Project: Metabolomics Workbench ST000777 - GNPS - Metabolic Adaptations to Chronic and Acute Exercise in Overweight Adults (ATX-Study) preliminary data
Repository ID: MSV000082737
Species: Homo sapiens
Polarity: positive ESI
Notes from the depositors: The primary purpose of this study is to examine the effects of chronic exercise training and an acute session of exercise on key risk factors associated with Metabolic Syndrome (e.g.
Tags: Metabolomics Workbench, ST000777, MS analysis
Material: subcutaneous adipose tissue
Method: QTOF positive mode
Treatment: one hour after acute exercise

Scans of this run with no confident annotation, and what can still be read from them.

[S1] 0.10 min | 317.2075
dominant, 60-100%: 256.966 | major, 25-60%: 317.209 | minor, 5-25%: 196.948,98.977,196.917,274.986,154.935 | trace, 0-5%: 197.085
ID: Ion formula C18H30NaO3+; adduct and structure open. Another ion of the same compound would help confirm this. Much of the strong signal is not assigned to this ion.

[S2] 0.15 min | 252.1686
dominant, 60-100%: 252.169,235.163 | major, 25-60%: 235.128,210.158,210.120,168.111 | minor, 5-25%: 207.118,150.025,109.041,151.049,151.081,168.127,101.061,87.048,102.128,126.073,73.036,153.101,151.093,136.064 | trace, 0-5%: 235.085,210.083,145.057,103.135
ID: Neutral losses: C2H2O to 210.158. By mass alone: 102.128 C6H16N+, 101.061 C5H9O2+. No formula scored well. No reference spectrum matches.

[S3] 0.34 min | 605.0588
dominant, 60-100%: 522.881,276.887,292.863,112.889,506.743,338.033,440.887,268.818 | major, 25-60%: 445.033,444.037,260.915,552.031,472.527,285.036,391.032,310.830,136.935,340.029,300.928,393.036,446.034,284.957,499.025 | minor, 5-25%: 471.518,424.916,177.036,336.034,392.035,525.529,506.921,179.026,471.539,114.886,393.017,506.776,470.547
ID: Likely inorganic or metal-containing ion. Estimated probability 0.80.

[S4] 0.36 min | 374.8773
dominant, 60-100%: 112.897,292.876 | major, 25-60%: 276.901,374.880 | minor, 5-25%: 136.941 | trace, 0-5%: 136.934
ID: Likely inorganic or metal-containing ion. Estimated probability 0.80.

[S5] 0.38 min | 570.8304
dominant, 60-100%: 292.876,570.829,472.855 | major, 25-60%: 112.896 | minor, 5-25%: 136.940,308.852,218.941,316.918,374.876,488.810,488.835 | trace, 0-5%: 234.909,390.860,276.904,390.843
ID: Likely inorganic or metal-containing ion. Estimated probability 0.80.

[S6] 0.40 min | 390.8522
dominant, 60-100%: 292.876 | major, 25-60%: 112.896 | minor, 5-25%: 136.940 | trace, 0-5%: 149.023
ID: Likely inorganic or metal-containing ion. Estimated probability 0.80.

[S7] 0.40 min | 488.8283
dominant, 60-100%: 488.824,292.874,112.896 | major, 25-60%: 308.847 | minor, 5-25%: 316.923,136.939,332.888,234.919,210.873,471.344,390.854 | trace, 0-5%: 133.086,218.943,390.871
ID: Likely inorganic or metal-containing ion. Estimated probability 0.80.

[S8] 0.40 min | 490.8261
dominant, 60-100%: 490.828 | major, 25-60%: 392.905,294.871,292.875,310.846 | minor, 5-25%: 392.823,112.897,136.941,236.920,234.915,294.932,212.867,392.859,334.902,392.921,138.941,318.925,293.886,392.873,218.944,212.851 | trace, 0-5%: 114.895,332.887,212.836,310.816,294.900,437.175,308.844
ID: Likely inorganic or metal-containing ion. Estimated probability 0.80.

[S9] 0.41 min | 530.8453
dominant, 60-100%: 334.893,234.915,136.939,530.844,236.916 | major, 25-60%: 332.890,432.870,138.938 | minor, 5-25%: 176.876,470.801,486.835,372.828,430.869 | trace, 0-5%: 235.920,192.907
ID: Likely inorganic or metal-containing ion. Estimated probability 0.80.

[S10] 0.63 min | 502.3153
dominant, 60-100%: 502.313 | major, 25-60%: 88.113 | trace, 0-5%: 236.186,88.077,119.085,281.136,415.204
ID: By mass alone: 119.085 C9H11+, 88.113 C5H14N+. No formula scored well. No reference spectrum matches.

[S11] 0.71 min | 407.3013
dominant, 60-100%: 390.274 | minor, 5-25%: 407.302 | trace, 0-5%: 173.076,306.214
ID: C22H39N4O3+; most likely C22H35N3O3 as [M+NH4]+. No structure assigned. Estimated probability 0.76.
Peak formulas, by exact mass: 390.274 = C22H36N3O3+ (NH3 lost); 407.302 = C22H39N4O3+ precursor

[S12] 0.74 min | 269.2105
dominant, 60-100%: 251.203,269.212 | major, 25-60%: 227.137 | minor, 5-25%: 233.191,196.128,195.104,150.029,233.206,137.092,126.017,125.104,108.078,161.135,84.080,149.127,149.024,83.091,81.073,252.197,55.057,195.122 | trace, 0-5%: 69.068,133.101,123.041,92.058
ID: Ion formula C16H29O3+; adduct and structure open.

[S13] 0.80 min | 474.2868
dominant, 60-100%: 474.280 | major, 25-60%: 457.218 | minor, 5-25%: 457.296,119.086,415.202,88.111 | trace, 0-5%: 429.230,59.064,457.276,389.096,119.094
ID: Neutral losses: C2H7N to 429.230. By mass alone: 119.086 C9H11+. No formula scored well. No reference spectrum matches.

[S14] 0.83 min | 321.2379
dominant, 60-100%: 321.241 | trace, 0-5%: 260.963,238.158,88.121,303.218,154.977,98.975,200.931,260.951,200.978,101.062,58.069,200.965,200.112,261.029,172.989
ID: Best ion formula, uncertain: C18H34NaO3+. Another ion of the same compound would help confirm this.

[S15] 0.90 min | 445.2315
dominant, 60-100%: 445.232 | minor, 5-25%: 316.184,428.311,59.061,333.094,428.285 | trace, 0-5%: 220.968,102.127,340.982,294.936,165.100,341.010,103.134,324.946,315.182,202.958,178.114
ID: By mass alone: 102.127 C6H16N+, 59.061 C2H7N2+. No formula scored well. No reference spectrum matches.

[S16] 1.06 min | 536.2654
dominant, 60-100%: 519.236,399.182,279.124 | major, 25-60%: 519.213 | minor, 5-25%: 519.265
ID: Formula candidates: C31H38NO7+, score 0.13. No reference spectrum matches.
